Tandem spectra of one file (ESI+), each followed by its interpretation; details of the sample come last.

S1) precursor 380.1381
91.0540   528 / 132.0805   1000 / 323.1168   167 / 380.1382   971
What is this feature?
[M+H]+ of C24H17N3O2, probably Benzomalvin B, CN1C(=O)c2ccccc2-n2c(nc3ccccc3c2=O)C1=Cc1ccccc1. Class: Pyrimidodiazepines. Observed at 5.2 min.
Candidates for C24H17N3O2 [M+H]+, with the chance of each: Benzomalvin B, CN1C(=O)c2ccccc2-n2c(nc3ccccc3c2=O)C1=Cc1ccccc1: 0.73; something else: 0.27
Peak assignments: m/z 380.1382 C24H18N3O2+ (precursor); m/z 323.1168 C22H15N2O+ (C2H3NO lost); m/z 132.0805 C9H10N+; m/z 91.0540 C7H7+ benzyl/tropylium

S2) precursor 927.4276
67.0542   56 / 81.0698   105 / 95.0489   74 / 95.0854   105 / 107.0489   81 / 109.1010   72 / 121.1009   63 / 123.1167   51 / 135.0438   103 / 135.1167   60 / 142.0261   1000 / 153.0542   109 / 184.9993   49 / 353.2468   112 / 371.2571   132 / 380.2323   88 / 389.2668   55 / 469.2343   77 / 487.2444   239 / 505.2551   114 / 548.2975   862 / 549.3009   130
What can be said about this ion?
By mass alone: 153.0542 C8H9O3+, 135.1167 C10H15+, 123.1167 C9H15+, 121.1009 C9H13+, 109.1010 C8H13+, 107.0489 C7H7O+, 95.0854 C7H11+, 95.0489 C6H7O+, 81.0698 C6H9+, 67.0542 C5H7+. Formula: undetermined. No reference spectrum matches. Observed at 5.2 min.

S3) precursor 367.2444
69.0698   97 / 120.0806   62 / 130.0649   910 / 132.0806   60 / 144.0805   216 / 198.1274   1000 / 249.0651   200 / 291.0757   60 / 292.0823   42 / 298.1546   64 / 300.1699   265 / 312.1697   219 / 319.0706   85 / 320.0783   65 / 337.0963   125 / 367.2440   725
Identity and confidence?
Best ion formula, uncertain: C19H36NaO5+. Another ion of the same compound would help confirm this. Some main peaks are unassigned, so the spectrum may be mixed. Observed at 5.2 min.

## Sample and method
Organism listed for the study: Alternaria
Mass spectrometer: Q Exactive
Time: 3 weeks
Material: fungal culture extract
Extract: ethyl acetate
Method: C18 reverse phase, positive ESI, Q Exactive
Study: Chemical and Genetic Fungal Diversity
MassIVE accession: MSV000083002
